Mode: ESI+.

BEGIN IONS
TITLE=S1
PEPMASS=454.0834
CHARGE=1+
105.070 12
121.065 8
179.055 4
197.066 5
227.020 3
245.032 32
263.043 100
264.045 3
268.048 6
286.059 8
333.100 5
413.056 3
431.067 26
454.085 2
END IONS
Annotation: Small ions: 121.065 C8H9O+, 105.070 C8H9+. Formula candidates: C16H24NO10S2+, score 0.09. Retention 1.2 min.

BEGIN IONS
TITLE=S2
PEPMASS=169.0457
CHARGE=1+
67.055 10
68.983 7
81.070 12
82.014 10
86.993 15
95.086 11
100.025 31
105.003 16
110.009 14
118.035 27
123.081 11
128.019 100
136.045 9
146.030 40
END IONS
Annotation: Likely magnesium adduct ion: MgC5H9N2O3+. Estimated probability 0.93. Retention 1.1 min.

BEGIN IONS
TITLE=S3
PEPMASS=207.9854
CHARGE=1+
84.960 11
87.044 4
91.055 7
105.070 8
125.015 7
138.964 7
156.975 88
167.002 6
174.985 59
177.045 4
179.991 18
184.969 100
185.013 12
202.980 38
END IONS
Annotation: Likely inorganic or metal-containing ion. Estimated probability 0.80. Retention 1.2 min.

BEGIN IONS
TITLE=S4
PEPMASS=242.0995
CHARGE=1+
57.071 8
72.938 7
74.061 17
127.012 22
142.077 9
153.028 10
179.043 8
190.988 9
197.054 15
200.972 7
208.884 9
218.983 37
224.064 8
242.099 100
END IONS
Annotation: Ion formula probably C9H17NNaO5+. This scan alone may not settle the call. Retention 0.9 min.

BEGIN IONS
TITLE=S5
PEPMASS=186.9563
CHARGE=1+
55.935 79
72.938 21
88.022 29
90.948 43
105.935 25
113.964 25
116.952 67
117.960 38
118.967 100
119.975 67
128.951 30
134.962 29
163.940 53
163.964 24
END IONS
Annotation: Likely inorganic or metal-containing ion. Estimated probability 0.80. Retention 1.0 min.

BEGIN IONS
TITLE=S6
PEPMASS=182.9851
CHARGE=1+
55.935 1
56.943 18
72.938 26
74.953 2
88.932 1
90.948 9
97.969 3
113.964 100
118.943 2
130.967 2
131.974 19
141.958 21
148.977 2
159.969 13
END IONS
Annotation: Likely inorganic or metal-containing ion. Estimated probability 0.80. Retention 1.0 min.

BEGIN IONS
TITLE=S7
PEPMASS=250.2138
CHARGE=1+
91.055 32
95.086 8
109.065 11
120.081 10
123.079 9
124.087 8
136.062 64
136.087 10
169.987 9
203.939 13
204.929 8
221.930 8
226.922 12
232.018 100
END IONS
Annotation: The ion is C14H29NNaO+. This ion alone may not settle the call. Retention 1.0 min.

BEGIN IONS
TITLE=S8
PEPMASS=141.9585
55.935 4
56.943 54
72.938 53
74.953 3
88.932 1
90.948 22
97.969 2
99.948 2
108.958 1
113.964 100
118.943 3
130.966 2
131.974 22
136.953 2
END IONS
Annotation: Likely inorganic or metal-containing ion. Estimated probability 0.80. Retention 1.0 min.

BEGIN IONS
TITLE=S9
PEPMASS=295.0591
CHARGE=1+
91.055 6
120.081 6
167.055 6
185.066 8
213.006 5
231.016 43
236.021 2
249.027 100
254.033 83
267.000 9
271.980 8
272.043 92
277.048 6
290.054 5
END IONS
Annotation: Small ions: 120.081 C8H10N+, 91.055 C7H7+. Retention 1.1 min.

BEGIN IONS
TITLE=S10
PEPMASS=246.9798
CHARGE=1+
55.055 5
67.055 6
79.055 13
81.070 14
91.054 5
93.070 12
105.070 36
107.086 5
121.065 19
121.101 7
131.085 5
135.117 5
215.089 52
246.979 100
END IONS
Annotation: No annotation. Retention 1.2 min.

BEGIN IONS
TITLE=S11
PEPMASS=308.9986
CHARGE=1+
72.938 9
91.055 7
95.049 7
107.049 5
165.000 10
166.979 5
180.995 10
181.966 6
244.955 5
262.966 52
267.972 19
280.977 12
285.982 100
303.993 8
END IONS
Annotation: Likely inorganic or metal-containing ion. Estimated probability 0.80. Retention 1.1 min.

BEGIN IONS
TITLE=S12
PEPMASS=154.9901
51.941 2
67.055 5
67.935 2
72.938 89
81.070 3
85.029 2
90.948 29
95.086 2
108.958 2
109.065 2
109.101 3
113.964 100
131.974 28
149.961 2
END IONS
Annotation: Likely inorganic or metal-containing ion. Estimated probability 0.80. Retention 0.8 min.

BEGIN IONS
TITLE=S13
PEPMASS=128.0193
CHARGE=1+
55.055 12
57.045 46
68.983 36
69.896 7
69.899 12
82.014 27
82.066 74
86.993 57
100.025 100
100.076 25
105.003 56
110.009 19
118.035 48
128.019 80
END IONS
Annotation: Likely magnesium adduct ion: MgC3H6NO3+. Estimated probability 0.87. Retention 0.9 min.

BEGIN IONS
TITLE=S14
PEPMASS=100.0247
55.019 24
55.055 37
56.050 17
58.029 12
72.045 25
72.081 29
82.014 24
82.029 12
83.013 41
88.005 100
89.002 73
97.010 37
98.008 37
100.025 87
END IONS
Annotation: Neutral losses: H2O to 82.014. Retention 1.2 min.

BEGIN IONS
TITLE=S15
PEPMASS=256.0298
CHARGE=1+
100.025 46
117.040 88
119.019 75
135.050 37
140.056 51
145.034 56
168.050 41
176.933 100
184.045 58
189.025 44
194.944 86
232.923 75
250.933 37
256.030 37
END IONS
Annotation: No confident match or formula. Retention 0.9 min.

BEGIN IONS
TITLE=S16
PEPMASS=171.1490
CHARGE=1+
55.055 39 C4H7+
69.070 18 C5H9+
72.045 100 C3H6NO+
79.055 9 C6H7+
83.050 7 C5H7O+
83.086 33 C6H11+
89.071 97 C3H9N2O+
93.070 10 C7H9+
97.065 8 C6H9O+
107.086 10 C8H11+
111.044 8
125.096 9 C8H13O+
130.017 7
171.149 98 C9H19N2O+ precursor
END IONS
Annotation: C9H19N2O+; most likely C9H18N2O as [M+H]+. No structure assigned. Estimated probability 0.86. Retention 1.3 min.
Possible structures for C9H18N2O [M+H]+ (probability): 3-Cyclohexyl-1,1-dimethylurea, CN(C)C(=O)NC1CCCCC1 0.46; none of these 0.54

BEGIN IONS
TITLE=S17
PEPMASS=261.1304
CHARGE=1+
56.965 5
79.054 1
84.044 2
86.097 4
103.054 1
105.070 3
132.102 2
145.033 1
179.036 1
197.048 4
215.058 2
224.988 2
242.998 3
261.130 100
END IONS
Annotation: Small ions: 105.070 C8H9+, 103.054 C8H7+, 84.044 C4H6NO+, 79.054 C6H7+. Possible markers: 84.044 (glutamate or glutamine fragment). Retention 1.3 min.

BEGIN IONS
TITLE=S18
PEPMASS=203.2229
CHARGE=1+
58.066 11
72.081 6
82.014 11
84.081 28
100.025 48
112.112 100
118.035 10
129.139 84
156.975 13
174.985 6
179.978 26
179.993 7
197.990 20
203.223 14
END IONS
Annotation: The ion is C10H27N4+. This scan alone may not settle the call. Some main peaks are unassigned, so the spectrum may be mixed. Retention 1.1 min.

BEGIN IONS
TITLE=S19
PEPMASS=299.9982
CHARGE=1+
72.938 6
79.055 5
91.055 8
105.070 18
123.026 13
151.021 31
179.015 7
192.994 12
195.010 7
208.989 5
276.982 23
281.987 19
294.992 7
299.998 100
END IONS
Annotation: Likely iron adduct ion: FeC10H14NO4S+. Estimated probability 0.89. Retention 1.2 min.

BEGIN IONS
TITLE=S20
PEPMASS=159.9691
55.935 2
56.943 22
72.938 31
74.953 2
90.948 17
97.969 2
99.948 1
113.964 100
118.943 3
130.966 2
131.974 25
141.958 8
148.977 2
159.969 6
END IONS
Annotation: Likely inorganic or metal-containing ion. Estimated probability 0.80. Retention 1.0 min.

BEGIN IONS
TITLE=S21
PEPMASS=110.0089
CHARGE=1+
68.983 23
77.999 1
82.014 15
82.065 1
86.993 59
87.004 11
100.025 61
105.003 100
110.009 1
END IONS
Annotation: Likely magnesium adduct ion: MgC3H4NO2+. Estimated probability 0.97. Retention 1.1 min.

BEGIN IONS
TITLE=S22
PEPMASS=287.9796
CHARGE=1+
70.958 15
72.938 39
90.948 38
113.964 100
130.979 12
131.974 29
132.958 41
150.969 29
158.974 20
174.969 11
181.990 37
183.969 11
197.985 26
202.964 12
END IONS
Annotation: Likely inorganic or metal-containing ion. Estimated probability 0.80. Retention 0.9 min.

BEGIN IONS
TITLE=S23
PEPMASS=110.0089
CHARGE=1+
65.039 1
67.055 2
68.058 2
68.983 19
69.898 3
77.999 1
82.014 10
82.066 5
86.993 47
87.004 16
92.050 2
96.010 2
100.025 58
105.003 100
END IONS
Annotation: Likely magnesium adduct ion: MgC3H4NO2+. Estimated probability 0.96. Retention 1.3 min.

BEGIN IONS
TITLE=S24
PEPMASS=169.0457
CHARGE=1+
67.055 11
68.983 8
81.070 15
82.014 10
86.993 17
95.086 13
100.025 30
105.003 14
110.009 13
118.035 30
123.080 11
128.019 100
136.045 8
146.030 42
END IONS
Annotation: Likely magnesium adduct ion: MgC5H9N2O3+. Estimated probability 0.85. Retention 0.9 min.

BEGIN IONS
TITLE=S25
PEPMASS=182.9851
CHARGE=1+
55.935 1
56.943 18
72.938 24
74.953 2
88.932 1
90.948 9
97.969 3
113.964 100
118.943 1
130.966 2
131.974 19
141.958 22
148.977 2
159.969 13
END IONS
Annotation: Likely inorganic or metal-containing ion. Estimated probability 0.80. Retention 1.1 min.

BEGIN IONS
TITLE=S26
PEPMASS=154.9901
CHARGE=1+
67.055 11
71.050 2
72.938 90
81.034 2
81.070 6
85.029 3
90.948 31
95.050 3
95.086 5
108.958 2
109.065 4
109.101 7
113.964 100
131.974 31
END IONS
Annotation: Likely inorganic or metal-containing ion. Estimated probability 0.80. Retention 1.2 min.

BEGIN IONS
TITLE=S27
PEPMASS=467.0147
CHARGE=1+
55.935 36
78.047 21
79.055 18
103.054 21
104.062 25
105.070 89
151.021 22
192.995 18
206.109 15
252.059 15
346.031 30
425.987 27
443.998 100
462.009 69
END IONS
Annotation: Likely iron adduct ion: FeC17H17NO11+. Estimated probability 0.57. Retention 1.3 min.

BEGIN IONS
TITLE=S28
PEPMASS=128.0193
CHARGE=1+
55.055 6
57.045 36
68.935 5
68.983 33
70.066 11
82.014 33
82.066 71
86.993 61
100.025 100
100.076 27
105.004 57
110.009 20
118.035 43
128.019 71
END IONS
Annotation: Likely magnesium adduct ion: MgC3H6NO3+. Estimated probability 0.87. Retention 1.1 min.

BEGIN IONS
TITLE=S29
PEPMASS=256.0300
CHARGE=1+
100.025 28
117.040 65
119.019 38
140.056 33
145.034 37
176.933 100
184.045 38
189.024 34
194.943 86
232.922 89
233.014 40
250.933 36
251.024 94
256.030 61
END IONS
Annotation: No annotation. Retention 1.2 min.

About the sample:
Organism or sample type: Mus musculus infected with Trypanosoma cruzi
Mass spectrometer: q-exactive plus
Run details: material: left ventricle, inner wall; health: chronic Chagas disease; treatment: Trypanosoma cruzi infection
Dataset: chronic-stage Chagas disease - inner vs outer left ventricle (mouse)
Repository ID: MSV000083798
